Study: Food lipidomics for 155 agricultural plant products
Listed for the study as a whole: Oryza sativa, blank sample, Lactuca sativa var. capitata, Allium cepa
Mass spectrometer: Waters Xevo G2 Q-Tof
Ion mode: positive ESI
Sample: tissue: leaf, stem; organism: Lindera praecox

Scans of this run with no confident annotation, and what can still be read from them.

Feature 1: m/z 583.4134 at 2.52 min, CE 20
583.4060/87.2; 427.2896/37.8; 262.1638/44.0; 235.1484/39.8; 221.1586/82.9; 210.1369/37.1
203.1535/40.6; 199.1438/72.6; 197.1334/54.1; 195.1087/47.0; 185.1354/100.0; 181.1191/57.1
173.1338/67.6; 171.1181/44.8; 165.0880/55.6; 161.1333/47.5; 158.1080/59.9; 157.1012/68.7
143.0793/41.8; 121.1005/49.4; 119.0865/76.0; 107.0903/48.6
Ion formula probably C40H55O3+. Much of the strong signal is not assigned to this ion.

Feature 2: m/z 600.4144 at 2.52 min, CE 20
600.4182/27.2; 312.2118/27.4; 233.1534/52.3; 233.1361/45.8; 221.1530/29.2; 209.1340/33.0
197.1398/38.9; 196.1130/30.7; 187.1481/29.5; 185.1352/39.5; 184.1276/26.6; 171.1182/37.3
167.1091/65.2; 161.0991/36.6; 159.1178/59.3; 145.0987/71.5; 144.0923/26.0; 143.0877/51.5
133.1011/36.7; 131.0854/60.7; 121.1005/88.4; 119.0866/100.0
Low-mass fragments fit 159.1178 C12H15+, 133.1011 C10H13+, 131.0854 C10H11+. No formula scored well. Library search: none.

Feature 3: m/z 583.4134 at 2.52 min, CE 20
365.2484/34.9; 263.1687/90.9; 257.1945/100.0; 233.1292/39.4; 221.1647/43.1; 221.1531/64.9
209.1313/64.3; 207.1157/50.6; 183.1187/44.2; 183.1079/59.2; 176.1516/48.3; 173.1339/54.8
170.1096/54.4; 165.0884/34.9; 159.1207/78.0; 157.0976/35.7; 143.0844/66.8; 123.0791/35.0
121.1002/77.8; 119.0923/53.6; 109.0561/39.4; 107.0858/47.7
Low-mass fragments fit 107.0858 C8H11+. No formula scored well. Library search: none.

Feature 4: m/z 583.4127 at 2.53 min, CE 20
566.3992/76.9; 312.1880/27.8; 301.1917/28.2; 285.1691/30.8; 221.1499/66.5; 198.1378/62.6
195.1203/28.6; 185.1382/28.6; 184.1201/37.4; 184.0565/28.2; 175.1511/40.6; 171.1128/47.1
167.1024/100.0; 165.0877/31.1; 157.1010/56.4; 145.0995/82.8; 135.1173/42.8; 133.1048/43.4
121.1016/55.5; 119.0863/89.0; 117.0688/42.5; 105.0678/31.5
Ion formula probably C40H55O3+. Much of the strong signal is not assigned to this ion.

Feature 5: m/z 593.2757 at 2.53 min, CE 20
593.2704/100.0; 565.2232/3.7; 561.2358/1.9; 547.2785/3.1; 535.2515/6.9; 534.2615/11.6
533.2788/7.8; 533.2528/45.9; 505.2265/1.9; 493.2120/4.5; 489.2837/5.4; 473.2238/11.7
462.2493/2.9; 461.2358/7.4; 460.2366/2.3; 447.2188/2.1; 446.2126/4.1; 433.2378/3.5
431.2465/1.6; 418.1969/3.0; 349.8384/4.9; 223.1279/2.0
Neutral losses: C2H4O2 to 533.2528, C5H8O4 to 461.2358. No formula scored well. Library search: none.

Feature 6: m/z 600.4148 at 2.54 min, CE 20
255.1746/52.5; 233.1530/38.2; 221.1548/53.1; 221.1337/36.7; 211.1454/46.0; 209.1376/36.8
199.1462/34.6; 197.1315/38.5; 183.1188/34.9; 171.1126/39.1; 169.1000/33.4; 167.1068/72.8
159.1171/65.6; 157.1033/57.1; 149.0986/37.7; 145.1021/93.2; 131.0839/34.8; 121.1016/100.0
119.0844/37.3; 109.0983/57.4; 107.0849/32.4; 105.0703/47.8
Low-mass fragments fit 159.1171 C12H15+, 145.1021 C11H13+, 107.0849 C8H11+, 105.0703 C8H9+. No formula scored well. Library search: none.

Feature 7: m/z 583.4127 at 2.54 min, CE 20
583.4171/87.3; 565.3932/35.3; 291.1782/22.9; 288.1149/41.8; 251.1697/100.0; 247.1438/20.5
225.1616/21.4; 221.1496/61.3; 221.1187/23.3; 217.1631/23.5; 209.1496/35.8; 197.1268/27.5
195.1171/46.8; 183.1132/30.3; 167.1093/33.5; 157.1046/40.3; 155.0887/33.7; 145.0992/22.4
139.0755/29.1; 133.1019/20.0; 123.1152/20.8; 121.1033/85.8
Composition C40H55O3+; not identified further. Another ion of the same compound would help confirm this. Much of the strong signal is not assigned to this ion.

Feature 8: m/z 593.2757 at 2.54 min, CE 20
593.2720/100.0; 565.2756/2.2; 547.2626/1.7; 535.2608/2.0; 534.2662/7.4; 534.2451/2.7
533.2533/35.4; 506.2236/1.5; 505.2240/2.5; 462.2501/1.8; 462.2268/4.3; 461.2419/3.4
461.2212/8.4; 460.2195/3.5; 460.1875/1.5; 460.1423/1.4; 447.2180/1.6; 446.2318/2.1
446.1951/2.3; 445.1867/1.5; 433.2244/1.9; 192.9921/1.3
Ion formula probably C35H37N4O5+.
Assigned peaks: m/z 593.2720 precursor | m/z 535.2608 C34H35N2O4+ | m/z 533.2533 C33H33N4O3+ | m/z 505.2240 C31H29N4O3+ | m/z 462.2268 C28H32NO5+ | m/z 461.2419 C28H33N2O4+ | m/z 460.1875 C26H26N3O5+ | m/z 447.2180 C29H27N4O+ | m/z 446.2318 C28H32NO4+ | m/z 446.1951 C27H28NO5+ | m/z 445.1867 C25H25N4O4+ | m/z 433.2244 C25H29N4O3+

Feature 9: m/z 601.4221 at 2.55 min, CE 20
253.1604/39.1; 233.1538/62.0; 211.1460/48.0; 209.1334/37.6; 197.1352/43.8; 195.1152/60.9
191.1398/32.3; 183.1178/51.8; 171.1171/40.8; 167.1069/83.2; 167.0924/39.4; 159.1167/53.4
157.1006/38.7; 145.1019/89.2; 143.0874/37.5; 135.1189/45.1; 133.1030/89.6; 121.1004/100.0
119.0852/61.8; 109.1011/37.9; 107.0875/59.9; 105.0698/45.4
Composition C40H57O4+; not identified further.

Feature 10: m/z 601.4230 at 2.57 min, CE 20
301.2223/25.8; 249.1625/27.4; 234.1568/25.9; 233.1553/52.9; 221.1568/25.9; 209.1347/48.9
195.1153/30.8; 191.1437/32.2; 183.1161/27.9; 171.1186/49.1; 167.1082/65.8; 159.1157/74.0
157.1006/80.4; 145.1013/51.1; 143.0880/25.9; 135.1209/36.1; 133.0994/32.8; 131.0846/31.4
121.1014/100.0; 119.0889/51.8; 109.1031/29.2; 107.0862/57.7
Composition C40H57O4+; not identified further. A better scan would help confirm this.

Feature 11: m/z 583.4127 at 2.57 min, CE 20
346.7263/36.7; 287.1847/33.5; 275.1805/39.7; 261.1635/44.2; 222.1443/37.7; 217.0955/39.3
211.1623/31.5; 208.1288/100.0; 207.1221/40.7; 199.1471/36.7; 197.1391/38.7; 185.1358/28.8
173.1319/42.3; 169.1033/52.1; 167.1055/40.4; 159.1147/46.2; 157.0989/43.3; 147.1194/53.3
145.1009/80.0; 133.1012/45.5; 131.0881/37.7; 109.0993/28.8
Composition C40H55O3+; not identified further. Another ion of the same compound would help confirm this. Much of the strong signal is not assigned to this ion.

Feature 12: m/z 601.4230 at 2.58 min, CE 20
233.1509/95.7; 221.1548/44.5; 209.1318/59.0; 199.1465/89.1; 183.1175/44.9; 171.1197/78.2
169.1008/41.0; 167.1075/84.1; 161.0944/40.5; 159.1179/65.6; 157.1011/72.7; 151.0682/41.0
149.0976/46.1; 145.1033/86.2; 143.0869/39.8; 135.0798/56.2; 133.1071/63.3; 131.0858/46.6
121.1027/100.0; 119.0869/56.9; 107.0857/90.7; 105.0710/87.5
Composition C40H57O4+; not identified further. A better scan would help confirm this.

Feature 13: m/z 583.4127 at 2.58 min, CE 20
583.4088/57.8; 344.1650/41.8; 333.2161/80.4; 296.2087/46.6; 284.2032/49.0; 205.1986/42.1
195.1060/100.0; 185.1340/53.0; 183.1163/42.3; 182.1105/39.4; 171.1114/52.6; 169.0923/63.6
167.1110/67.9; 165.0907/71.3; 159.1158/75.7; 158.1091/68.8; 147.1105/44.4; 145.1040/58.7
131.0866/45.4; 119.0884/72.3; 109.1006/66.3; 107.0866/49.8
Low-mass fragments fit 131.0866 C10H11+, 109.1006 C8H13+, 107.0866 C8H11+. No formula scored well. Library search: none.

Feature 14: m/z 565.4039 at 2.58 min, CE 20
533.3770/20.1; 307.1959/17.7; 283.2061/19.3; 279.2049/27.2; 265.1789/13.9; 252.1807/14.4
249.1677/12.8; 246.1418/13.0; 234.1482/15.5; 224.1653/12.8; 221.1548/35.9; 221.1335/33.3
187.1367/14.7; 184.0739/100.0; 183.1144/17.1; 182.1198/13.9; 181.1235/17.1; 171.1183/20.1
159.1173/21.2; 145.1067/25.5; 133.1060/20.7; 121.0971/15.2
Neutral losses: CH4O to 533.3770. Low-mass fragments fit 159.1173 C12H15+. No formula scored well. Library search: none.

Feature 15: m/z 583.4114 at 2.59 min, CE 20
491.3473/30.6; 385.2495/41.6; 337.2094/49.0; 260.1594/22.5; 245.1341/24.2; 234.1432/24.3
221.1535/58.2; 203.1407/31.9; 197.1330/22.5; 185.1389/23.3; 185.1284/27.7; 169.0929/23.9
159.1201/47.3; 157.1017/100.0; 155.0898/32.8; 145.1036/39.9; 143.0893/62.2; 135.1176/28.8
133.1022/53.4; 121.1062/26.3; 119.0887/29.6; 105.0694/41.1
Ion formula probably C40H55O3+. Another ion of the same compound would help confirm this. Much of the strong signal is not assigned to this ion.

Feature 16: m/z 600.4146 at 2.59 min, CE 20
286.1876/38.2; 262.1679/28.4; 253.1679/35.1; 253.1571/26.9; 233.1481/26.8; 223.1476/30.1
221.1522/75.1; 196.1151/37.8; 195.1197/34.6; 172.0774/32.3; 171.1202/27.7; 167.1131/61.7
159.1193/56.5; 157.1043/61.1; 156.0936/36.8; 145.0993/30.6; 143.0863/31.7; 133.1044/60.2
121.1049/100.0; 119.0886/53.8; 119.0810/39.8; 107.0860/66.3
Low-mass fragments fit 143.0863 C11H11+, 119.0810 C4H11N2O2+, 107.0860 C8H11+. No formula scored well. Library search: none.

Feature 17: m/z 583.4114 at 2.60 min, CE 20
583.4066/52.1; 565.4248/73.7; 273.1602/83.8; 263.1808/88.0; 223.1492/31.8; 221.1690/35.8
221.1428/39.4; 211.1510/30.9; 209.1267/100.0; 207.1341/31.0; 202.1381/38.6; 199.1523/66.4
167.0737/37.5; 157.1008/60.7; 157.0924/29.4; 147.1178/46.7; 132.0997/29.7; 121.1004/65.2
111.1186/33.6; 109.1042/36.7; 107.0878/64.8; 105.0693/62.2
Low-mass fragments fit 157.1008 C12H13+, 147.1178 C11H15+, 105.0693 C8H9+. No formula scored well. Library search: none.

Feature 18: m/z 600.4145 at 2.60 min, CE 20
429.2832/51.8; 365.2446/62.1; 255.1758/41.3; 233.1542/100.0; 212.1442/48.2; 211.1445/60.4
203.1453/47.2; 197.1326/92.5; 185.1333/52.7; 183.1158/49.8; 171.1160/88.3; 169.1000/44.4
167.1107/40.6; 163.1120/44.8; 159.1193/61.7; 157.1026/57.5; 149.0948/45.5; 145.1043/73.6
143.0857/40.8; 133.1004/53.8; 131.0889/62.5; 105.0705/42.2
Low-mass fragments fit 143.0857 C11H11+, 133.1004 C10H13+, 105.0705 C8H9+. No formula scored well. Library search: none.

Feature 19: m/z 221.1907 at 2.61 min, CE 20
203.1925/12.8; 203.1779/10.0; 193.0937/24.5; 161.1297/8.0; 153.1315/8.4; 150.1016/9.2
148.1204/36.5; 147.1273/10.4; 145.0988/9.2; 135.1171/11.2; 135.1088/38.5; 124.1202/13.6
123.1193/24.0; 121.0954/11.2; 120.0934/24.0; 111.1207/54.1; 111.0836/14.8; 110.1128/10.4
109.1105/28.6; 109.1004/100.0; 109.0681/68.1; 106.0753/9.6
Ion formula probably C15H25O+. Much of the strong signal is not assigned to this ion.

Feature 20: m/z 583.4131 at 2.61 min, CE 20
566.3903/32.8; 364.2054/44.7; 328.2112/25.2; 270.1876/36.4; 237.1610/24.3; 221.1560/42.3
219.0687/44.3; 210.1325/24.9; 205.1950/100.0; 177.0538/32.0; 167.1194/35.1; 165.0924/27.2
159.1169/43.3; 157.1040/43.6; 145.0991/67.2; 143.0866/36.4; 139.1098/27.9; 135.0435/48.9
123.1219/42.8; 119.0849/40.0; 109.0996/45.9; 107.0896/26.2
Composition C40H55O3+; not identified further. Another ion of the same compound would help confirm this. Much of the strong signal is not assigned to this ion.

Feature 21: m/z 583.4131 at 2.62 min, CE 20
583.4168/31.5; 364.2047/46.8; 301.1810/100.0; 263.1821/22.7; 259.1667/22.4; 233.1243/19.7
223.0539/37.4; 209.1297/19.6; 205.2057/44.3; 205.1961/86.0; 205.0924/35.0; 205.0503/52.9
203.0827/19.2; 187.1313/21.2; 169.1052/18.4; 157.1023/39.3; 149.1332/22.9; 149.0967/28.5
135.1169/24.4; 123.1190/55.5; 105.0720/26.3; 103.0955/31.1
Composition C40H55O3+; not identified further. Another ion of the same compound would help confirm this. Much of the strong signal is not assigned to this ion.

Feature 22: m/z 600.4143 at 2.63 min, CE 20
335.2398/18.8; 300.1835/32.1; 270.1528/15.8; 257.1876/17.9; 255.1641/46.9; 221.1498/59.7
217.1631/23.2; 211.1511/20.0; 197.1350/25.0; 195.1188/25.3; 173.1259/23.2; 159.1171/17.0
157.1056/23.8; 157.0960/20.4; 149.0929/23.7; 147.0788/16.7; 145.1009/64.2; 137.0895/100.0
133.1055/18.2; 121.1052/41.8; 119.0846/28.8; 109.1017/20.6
Low-mass fragments fit 159.1171 C12H15+, 145.1009 C11H13+, 109.1017 C8H13+. No formula scored well. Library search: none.
